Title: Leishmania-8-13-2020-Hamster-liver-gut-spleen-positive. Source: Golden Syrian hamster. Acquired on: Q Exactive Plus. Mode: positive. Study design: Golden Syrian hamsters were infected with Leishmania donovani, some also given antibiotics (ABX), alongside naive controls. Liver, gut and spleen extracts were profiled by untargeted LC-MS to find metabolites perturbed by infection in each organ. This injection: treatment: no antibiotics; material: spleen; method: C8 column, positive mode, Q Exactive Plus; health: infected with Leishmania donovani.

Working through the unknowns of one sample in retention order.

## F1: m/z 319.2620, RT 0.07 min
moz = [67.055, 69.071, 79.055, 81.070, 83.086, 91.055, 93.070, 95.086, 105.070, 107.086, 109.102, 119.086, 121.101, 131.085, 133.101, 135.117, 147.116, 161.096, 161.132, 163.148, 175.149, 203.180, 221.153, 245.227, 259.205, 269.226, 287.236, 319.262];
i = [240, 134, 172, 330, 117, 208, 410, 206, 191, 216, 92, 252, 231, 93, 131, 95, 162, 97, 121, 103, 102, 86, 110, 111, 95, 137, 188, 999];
assignment = ["C5H7+", "C5H9+", "C6H7+", "C6H9+", "C6H11+", "C7H7+", "C7H9+", "C7H11+", "C8H9+", "C8H11+", "C8H13+", "C9H11+", "C9H13+", "C10H11+", "C10H13+", "C10H15+", "C11H15+", "C11H13O+", "", "C12H19+", "C13H19+", "C15H23+", "C14H21O2+ (C7H14 lost)", "C18H29+ (C3H6O2 lost)", "C18H27O+ (C3H8O lost)", "C20H29+ (CH6O2 lost)", "", "C21H35O2+ precursor"]
Interpretation: A weak lead: FA 20:3;O methyl ester, C21H36O3, [M+H-H2O]+. Confidence 0.73.

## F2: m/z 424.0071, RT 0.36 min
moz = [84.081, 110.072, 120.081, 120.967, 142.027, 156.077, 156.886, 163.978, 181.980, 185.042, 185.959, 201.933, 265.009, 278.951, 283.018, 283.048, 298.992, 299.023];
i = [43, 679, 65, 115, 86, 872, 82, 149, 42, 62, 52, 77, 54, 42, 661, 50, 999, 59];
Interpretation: Small ions: 156.077 C6H10N3O2+, 120.081 C8H10N+.

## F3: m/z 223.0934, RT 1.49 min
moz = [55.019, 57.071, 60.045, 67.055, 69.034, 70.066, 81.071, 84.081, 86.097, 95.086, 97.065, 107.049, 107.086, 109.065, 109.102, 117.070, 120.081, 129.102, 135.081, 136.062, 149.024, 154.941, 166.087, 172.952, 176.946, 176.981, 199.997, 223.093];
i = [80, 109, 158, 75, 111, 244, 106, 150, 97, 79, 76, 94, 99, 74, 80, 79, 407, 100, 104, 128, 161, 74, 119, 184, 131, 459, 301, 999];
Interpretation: Small ions: 120.081 C8H10N+, 109.102 C8H13+, 109.065 C7H9O+, 107.086 C8H11+, 97.065 C6H9O+, 95.086 C7H11+, 81.071 C6H9+, 69.034 C4H5O+, 67.055 C5H7+, 60.045 C2H6NO+, 57.071 C4H9+, 55.019 C3H3O+.

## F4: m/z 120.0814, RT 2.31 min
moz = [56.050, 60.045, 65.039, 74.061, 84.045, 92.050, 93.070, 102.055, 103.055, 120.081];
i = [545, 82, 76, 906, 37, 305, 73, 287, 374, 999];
assignment = ["C3H6N+ (C5H4 lost)", "", "C5H5+ (C3H5N lost)", "", "", "C6H6N+ (C2H4 lost)", "C7H9+ (HCN lost)", "", "C8H7+ (NH3 lost)", "C8H10N+ precursor"]
Interpretation: Composition C8H10N+; not identified further. Confidence 1.00.

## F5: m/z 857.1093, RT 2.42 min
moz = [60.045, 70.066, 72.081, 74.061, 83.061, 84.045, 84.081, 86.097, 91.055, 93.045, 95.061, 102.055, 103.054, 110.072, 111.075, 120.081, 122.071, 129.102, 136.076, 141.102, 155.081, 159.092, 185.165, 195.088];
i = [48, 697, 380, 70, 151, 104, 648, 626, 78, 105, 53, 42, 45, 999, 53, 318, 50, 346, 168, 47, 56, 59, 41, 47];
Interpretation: Small ions: 159.092 C10H11N2+, 122.071 C6H8N3+, 120.081 C8H10N+, 110.072 C5H8N3+, 95.061 C5H7N2+, 93.045 C5H5N2+, 91.055 C7H7+, 86.097 C5H12N+, 84.081 C5H10N+, 84.045 C4H6NO+, 83.061 C4H7N2+, 74.061 C3H8NO+, 72.081 C4H10N+, 70.066 C4H8N+.

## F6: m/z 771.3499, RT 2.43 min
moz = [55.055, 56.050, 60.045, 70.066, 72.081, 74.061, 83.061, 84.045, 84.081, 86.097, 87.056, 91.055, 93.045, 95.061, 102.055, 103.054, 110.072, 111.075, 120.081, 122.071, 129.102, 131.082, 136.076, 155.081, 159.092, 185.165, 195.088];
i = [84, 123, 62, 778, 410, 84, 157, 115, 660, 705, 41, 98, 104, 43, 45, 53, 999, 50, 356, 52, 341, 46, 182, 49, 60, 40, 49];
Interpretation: Small ions: 159.092 C10H11N2+, 122.071 C6H8N3+, 120.081 C8H10N+, 110.072 C5H8N3+, 103.054 C8H7+, 93.045 C5H5N2+, 91.055 C7H7+, 86.097 C5H12N+, 84.081 C5H10N+, 84.045 C4H6NO+, 83.061 C4H7N2+, 74.061 C3H8NO+, 72.081 C4H10N+, 70.066 C4H8N+, 60.045 C2H6NO+, 56.050 C3H6N+, 55.055 C4H7+.

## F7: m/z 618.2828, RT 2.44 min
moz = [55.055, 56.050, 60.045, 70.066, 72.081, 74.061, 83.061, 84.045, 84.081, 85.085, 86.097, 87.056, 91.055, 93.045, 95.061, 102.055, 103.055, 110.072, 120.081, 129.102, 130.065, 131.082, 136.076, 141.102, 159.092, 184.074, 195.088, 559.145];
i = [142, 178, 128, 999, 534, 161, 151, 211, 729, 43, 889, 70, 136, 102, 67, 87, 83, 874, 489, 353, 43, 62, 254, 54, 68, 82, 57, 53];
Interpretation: Small ions: 159.092 C10H11N2+, 131.082 C5H11N2O2+, 120.081 C8H10N+, 103.055 C8H7+, 102.055 C4H8NO2+, 95.061 C5H7N2+, 93.045 C5H5N2+, 91.055 C7H7+, 87.056 C3H7N2O+, 86.097 C5H12N+, 84.081 C5H10N+, 84.045 C4H6NO+, 83.061 C4H7N2+, 74.061 C3H8NO+, 72.081 C4H10N+, 70.066 C4H8N+, 60.045 C2H6NO+, 56.050 C3H6N+, 55.055 C4H7+.

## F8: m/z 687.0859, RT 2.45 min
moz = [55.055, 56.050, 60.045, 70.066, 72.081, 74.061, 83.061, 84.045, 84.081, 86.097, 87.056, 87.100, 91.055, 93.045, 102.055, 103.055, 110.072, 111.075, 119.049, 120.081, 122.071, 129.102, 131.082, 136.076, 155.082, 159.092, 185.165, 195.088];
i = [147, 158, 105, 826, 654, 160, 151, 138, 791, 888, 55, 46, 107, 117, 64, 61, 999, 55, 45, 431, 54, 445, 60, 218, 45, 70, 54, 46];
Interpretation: Candidate ion formulas, none certain: C17H28N4O23P+ (100% of fragment height). Small ions: 159.092 C10H11N2+, 131.082 C5H11N2O2+, 122.071 C6H8N3+, 120.081 C8H10N+, 103.055 C8H7+, 102.055 C4H8NO2+, 93.045 C5H5N2+, 91.055 C7H7+, 87.056 C3H7N2O+, 86.097 C5H12N+, 84.081 C5H10N+, 84.045 C4H6NO+, 83.061 C4H7N2+, 74.061 C3H8NO+, 72.081 C4H10N+, 70.066 C4H8N+, 60.045 C2H6NO+, 56.050 C3H6N+, 55.055 C4H7+.

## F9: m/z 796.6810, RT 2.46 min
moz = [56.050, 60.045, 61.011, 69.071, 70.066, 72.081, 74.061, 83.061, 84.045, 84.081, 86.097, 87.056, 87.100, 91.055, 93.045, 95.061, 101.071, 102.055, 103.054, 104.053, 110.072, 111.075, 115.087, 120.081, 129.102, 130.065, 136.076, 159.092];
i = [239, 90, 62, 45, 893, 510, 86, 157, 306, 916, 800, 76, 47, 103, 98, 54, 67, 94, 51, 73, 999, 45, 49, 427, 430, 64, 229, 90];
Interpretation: Small ions: 159.092 C10H11N2+, 130.065 C9H8N+, 120.081 C8H10N+, 103.054 C8H7+, 102.055 C4H8NO2+, 101.071 C4H9N2O+, 95.061 C5H7N2+, 93.045 C5H5N2+, 91.055 C7H7+, 87.056 C3H7N2O+, 86.097 C5H12N+, 84.081 C5H10N+, 84.045 C4H6NO+, 83.061 C4H7N2+, 74.061 C3H8NO+, 72.081 C4H10N+, 70.066 C4H8N+, 60.045 C2H6NO+, 56.050 C3H6N+.

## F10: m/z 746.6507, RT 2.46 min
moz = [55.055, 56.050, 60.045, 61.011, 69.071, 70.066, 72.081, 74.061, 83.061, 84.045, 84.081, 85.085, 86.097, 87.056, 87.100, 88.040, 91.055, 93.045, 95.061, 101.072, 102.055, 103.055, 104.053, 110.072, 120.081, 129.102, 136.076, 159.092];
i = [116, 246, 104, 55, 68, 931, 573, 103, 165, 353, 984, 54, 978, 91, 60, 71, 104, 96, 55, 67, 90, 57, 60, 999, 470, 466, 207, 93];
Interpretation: Small ions: 159.092 C10H11N2+, 120.081 C8H10N+, 103.055 C8H7+, 102.055 C4H8NO2+, 101.072 C4H9N2O+, 95.061 C5H7N2+, 93.045 C5H5N2+, 91.055 C7H7+, 88.040 C3H6NO2+, 87.056 C3H7N2O+, 86.097 C5H12N+, 84.081 C5H10N+, 84.045 C4H6NO+, 83.061 C4H7N2+, 74.061 C3H8NO+, 72.081 C4H10N+, 70.066 C4H8N+, 69.071 C5H9+, 60.045 C2H6NO+, 56.050 C3H6N+, 55.055 C4H7+.

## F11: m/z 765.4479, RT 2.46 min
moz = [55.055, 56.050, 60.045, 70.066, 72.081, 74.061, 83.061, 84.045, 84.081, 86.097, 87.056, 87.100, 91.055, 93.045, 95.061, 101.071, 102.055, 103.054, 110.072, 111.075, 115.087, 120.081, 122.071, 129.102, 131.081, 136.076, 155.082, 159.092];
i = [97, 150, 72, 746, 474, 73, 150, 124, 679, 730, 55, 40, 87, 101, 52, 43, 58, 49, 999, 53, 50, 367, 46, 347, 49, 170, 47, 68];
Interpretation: Small ions: 159.092 C10H11N2+, 120.081 C8H10N+, 102.055 C4H8NO2+, 95.061 C5H7N2+, 93.045 C5H5N2+, 91.055 C7H7+, 87.056 C3H7N2O+, 86.097 C5H12N+, 84.081 C5H10N+, 84.045 C4H6NO+, 83.061 C4H7N2+, 74.061 C3H8NO+, 72.081 C4H10N+, 70.066 C4H8N+, 60.045 C2H6NO+, 56.050 C3H6N+, 55.055 C4H7+.

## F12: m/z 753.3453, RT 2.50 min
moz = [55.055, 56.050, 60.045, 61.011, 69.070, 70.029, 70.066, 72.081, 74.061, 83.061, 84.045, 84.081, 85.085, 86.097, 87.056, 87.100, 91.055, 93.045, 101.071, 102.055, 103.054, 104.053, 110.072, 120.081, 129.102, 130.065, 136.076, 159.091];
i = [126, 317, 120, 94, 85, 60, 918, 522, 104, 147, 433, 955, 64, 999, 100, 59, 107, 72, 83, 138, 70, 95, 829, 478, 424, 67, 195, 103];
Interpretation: Small ions: 159.091 C10H11N2+, 130.065 C9H8N+, 120.081 C8H10N+, 103.054 C8H7+, 102.055 C4H8NO2+, 101.071 C4H9N2O+, 93.045 C5H5N2+, 91.055 C7H7+, 87.056 C3H7N2O+, 86.097 C5H12N+, 84.081 C5H10N+, 84.045 C4H6NO+, 83.061 C4H7N2+, 74.061 C3H8NO+, 72.081 C4H10N+, 70.066 C4H8N+, 70.029 C3H4NO+, 69.070 C5H9+, 60.045 C2H6NO+, 56.050 C3H6N+, 55.055 C4H7+.

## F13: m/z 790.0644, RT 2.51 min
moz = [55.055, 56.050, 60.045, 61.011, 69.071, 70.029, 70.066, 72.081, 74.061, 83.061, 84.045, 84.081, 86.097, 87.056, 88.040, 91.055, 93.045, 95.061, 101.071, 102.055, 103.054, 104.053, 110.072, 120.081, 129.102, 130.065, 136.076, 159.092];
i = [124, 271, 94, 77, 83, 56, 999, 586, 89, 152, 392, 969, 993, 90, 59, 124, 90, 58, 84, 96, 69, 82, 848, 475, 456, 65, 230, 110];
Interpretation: Small ions: 159.092 C10H11N2+, 130.065 C9H8N+, 120.081 C8H10N+, 103.054 C8H7+, 102.055 C4H8NO2+, 101.071 C4H9N2O+, 95.061 C5H7N2+, 93.045 C5H5N2+, 91.055 C7H7+, 88.040 C3H6NO2+, 87.056 C3H7N2O+, 86.097 C5H12N+, 84.081 C5H10N+, 84.045 C4H6NO+, 83.061 C4H7N2+, 74.061 C3H8NO+, 72.081 C4H10N+, 70.066 C4H8N+, 70.029 C3H4NO+, 69.071 C5H9+, 60.045 C2H6NO+, 56.050 C3H6N+, 55.055 C4H7+.

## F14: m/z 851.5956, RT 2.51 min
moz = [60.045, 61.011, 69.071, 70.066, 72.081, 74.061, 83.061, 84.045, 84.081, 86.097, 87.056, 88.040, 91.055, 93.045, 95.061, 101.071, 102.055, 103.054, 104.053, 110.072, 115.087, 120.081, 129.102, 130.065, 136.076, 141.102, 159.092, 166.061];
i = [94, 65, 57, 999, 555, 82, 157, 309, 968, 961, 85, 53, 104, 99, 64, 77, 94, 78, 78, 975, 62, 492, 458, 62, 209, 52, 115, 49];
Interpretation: Small ions: 159.092 C10H11N2+, 130.065 C9H8N+, 120.081 C8H10N+, 115.087 C5H11N2O+, 103.054 C8H7+, 102.055 C4H8NO2+, 101.071 C4H9N2O+, 95.061 C5H7N2+, 93.045 C5H5N2+, 91.055 C7H7+, 88.040 C3H6NO2+, 87.056 C3H7N2O+, 86.097 C5H12N+, 84.081 C5H10N+, 84.045 C4H6NO+, 83.061 C4H7N2+, 74.061 C3H8NO+, 72.081 C4H10N+, 70.066 C4H8N+, 69.071 C5H9+, 60.045 C2H6NO+.

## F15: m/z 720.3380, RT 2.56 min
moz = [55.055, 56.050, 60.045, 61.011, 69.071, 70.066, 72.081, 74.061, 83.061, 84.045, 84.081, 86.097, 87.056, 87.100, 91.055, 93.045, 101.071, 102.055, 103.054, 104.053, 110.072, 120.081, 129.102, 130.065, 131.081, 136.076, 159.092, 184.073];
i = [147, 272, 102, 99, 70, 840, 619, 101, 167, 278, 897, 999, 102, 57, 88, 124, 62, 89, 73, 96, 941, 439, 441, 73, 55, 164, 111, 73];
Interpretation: Candidate ion formulas, none certain: C28H54N3O18+ (94% of fragment height). Small ions: 159.092 C10H11N2+, 131.081 C5H11N2O2+, 130.065 C9H8N+, 120.081 C8H10N+, 103.054 C8H7+, 102.055 C4H8NO2+, 101.071 C4H9N2O+, 93.045 C5H5N2+, 91.055 C7H7+, 87.056 C3H7N2O+, 86.097 C5H12N+, 84.081 C5H10N+, 84.045 C4H6NO+, 83.061 C4H7N2+, 74.061 C3H8NO+, 72.081 C4H10N+, 70.066 C4H8N+, 69.071 C5H9+, 60.045 C2H6NO+, 56.050 C3H6N+, 55.055 C4H7+.
